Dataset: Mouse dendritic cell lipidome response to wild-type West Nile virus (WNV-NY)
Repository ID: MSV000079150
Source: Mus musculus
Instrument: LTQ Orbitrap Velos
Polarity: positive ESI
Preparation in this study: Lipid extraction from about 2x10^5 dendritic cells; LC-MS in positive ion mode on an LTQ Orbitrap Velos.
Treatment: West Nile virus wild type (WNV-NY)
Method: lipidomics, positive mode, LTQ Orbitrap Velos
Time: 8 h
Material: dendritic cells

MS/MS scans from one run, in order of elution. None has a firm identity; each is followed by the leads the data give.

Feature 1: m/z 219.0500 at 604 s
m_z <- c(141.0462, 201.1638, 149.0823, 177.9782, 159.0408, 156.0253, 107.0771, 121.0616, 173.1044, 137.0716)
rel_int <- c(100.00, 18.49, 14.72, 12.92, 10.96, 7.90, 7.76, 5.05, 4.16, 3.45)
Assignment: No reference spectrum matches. Formula: undetermined.

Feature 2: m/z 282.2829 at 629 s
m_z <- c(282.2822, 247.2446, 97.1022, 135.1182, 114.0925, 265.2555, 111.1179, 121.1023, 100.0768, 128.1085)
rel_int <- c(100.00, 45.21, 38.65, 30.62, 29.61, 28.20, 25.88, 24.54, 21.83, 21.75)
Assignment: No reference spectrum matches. Formula: undetermined.

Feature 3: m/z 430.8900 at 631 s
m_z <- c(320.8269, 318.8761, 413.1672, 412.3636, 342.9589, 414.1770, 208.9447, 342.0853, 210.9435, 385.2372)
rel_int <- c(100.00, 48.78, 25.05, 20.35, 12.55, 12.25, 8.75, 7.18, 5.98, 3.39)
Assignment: Reads as inorganic or metal-containing ion. A better scan would help confirm this.

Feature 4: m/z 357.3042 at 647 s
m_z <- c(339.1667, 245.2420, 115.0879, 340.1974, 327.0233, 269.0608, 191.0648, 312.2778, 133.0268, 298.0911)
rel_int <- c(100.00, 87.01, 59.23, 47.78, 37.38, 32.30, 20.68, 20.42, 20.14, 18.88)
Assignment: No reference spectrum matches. Formula: undetermined. Low-mass fragments fit 115.0879 C5H11N2O+.

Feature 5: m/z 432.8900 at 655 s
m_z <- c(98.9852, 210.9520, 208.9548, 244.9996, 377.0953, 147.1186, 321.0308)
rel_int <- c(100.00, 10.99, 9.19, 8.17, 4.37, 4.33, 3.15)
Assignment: Reads as inorganic or metal-containing ion.

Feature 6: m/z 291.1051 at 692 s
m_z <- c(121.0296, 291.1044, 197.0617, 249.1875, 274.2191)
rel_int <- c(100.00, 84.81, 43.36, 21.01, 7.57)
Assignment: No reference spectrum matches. Candidate ion formulas, none certain: C16H19O3S+, score 0.17.

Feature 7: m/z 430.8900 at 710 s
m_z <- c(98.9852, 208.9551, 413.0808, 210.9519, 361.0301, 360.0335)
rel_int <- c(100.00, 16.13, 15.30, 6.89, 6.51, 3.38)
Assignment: Reads as inorganic or metal-containing ion.

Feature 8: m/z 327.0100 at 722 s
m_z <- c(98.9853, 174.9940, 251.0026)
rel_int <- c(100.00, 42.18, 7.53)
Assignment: Ion formula probably C9H19Cl3O4P+.
Possible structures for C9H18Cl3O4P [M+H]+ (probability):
Tris(2-chloropropyl) phosphate, CC(Cl)COP(=O)(OCC(C)Cl)OCC(C)Cl 39%
Tris(1-chloro-2-propyl)phosphate, CC(CCl)OP(=O)(OC(C)CCl)OC(C)CCl 17%
bis(1-chloropropan-2-yl) 2-chloropropyl phosphate, CC(Cl)COP(=O)(OC(C)CCl)OC(C)CCl 6%
1-chloropropan-2-yl bis(2-chloropropyl) phosphate, CC(Cl)COP(=O)(OCC(C)Cl)OC(C)CCl 4%
Tris(3-chloropropyl) phosphate, O=P(OCCCCl)(OCCCCl)OCCCCl 4%
not listed 30%

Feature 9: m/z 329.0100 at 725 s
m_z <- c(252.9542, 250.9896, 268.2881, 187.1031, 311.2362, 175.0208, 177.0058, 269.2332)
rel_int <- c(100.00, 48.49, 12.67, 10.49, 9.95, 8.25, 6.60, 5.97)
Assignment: Reads as inorganic or metal-containing ion.

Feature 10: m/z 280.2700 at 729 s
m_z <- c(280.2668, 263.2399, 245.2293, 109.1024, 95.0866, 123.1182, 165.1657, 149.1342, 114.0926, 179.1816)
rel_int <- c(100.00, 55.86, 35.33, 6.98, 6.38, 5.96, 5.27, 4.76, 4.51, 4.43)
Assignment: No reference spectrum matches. Formula: undetermined.

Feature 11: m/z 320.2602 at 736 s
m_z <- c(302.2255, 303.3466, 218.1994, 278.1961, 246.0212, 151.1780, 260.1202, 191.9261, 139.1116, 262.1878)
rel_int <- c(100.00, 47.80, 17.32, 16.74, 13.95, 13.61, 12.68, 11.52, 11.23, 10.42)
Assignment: Ion formula probably C20H34NO2+. A better scan would help confirm this.

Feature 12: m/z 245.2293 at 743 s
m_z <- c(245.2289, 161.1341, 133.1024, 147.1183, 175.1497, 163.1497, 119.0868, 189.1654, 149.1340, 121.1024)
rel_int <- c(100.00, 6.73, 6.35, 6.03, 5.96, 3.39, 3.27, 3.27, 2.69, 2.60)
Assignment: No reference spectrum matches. Formula: undetermined. Low-mass fragments fit 163.1497 C12H19+, 161.1341 C12H17+, 149.1340 C11H17+, 147.1183 C11H15+, 133.1024 C10H13+, 121.1024 C9H13+, 119.0868 C9H11+.

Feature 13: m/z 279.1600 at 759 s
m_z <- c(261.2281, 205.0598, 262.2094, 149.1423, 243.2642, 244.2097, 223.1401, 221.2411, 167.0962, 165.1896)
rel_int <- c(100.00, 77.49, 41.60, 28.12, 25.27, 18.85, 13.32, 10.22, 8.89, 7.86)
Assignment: The ion is C16H23O4+. A better scan would help confirm this. Much of the strong signal is not assigned to this ion.

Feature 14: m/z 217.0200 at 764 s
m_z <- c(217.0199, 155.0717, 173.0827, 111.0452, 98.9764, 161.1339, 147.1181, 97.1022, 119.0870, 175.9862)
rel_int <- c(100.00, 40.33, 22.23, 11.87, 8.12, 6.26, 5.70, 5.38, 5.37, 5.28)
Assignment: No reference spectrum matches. Formula: undetermined.

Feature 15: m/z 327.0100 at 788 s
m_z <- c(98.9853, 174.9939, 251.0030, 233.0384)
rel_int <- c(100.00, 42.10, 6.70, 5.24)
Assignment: Ion formula probably C9H19Cl3O4P+.
Possible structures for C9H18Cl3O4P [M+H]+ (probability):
Tris(2-chloropropyl) phosphate, CC(Cl)COP(=O)(OCC(C)Cl)OCC(C)Cl 39%
Tris(1-chloro-2-propyl)phosphate, CC(CCl)OP(=O)(OC(C)CCl)OC(C)CCl 17%
bis(1-chloropropan-2-yl) 2-chloropropyl phosphate, CC(Cl)COP(=O)(OC(C)CCl)OC(C)CCl 6%
1-chloropropan-2-yl bis(2-chloropropyl) phosphate, CC(Cl)COP(=O)(OCC(C)Cl)OC(C)CCl 4%
Tris(3-chloropropyl) phosphate, O=P(OCCCCl)(OCCCCl)OCCCCl 4%
not listed 30%

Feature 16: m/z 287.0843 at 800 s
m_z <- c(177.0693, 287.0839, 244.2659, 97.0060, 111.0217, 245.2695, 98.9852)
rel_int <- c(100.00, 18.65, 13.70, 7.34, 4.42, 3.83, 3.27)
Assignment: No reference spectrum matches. Candidate ion formulas, none certain: C17H16ClO2+, score 0.70. If right, neutral C17H15ClO2, [M+H]+. If C17H16ClO2+: peaks explained: 111.0217 C3H8ClO2+, 97.0060 C2H6ClO2+.

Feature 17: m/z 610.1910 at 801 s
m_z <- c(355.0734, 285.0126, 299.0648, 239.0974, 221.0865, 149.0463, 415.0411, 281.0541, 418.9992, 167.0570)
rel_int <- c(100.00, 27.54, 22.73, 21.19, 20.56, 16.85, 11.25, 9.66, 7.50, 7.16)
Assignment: Reads as siloxane background ion.

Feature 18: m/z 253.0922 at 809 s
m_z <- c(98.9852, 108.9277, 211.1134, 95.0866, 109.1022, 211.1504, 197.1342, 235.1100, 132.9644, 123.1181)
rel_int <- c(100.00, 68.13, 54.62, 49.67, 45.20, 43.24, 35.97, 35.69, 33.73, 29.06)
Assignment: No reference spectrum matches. Formula: undetermined. Low-mass fragments fit 123.1181 C9H15+, 109.1022 C8H13+, 95.0866 C7H11+.

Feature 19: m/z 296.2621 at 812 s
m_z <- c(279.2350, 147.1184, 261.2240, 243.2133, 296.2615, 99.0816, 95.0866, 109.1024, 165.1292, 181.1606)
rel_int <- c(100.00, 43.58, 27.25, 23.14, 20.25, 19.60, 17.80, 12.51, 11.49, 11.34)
label <- c("C18H31O2+ (NH3 lost)", "C11H15+", "C18H29O+ (H2O + NH3 lost)", "C18H27+ (2 H2O + NH3 lost)", "C18H34NO2+ precursor", "C6H11O+", "C7H11+", "C8H13+", "C11H17O+", "C12H21O+")
Assignment: Ion formula probably C18H34NO2+.

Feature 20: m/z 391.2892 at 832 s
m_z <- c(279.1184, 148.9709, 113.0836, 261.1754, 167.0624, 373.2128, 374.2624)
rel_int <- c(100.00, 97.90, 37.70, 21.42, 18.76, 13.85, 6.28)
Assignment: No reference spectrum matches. Formula: undetermined. Low-mass fragments fit 167.0624 C11H7N2+, 113.0836 C4H9N4+.

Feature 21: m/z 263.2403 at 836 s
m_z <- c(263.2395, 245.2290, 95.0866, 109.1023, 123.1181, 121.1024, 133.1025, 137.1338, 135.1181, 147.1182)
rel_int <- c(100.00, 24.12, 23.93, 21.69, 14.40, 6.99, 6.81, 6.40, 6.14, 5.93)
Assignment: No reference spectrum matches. Formula: undetermined.

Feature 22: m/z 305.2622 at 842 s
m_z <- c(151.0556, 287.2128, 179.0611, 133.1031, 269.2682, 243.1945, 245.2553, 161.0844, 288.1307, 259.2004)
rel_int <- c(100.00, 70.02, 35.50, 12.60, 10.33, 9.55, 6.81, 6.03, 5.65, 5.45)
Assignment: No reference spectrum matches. Formula: undetermined. Low-mass fragments fit 133.1031 C10H13+.

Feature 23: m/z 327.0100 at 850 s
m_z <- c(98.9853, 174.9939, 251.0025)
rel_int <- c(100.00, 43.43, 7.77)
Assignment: Ion formula probably C9H19Cl3O4P+.
Possible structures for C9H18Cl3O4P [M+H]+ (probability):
Tris(2-chloropropyl) phosphate, CC(Cl)COP(=O)(OCC(C)Cl)OCC(C)Cl 39%
Tris(1-chloro-2-propyl)phosphate, CC(CCl)OP(=O)(OC(C)CCl)OC(C)CCl 17%
bis(1-chloropropan-2-yl) 2-chloropropyl phosphate, CC(Cl)COP(=O)(OC(C)CCl)OC(C)CCl 6%
1-chloropropan-2-yl bis(2-chloropropyl) phosphate, CC(Cl)COP(=O)(OCC(C)Cl)OC(C)CCl 4%
Tris(3-chloropropyl) phosphate, O=P(OCCCCl)(OCCCCl)OCCCCl 4%
not listed 30%

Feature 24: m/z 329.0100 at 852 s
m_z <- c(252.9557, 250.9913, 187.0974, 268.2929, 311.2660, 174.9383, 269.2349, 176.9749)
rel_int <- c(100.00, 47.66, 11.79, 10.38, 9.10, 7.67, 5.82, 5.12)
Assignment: Reads as inorganic or metal-containing ion.

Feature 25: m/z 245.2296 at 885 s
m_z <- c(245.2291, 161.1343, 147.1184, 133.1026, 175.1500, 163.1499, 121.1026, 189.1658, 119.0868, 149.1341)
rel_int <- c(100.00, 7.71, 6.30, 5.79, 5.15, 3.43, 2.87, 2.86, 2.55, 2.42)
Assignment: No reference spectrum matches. Formula: undetermined. Low-mass fragments fit 163.1499 C12H19+, 161.1343 C12H17+, 149.1341 C11H17+, 147.1184 C11H15+, 133.1026 C10H13+, 121.1026 C9H13+, 119.0868 C9H11+.

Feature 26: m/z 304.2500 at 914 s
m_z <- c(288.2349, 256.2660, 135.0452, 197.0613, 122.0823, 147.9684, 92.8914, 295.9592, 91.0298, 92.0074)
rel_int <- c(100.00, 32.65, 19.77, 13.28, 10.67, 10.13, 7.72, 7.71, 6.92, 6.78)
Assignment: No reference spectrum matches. Formula: undetermined. Low-mass fragments fit 122.0823 C4H12NO3+, 91.0298 C5H3N2+.

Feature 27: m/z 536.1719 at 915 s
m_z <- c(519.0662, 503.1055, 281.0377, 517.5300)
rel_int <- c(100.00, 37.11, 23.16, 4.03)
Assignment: Reads as siloxane background ion. A better scan would help confirm this.

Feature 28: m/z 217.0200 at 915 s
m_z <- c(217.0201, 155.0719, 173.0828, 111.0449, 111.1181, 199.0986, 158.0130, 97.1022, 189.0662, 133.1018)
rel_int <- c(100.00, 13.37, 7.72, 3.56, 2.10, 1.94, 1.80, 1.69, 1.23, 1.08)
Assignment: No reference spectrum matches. Formula: undetermined.

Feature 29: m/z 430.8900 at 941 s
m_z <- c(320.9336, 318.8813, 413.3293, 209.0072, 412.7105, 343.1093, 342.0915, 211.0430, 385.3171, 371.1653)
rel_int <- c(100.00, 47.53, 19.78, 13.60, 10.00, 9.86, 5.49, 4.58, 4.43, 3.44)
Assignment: Reads as inorganic or metal-containing ion. A better scan would help confirm this.

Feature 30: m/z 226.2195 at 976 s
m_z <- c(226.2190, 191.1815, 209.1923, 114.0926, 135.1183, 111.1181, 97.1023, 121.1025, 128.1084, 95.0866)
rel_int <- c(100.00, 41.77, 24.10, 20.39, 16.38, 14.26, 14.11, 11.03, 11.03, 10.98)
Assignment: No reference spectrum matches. Formula: undetermined. Low-mass fragments fit 128.1084 C7H14NO+, 114.0926 C6H12NO+, 111.1181 C8H15+, 97.1023 C7H13+, 95.0866 C7H11+.
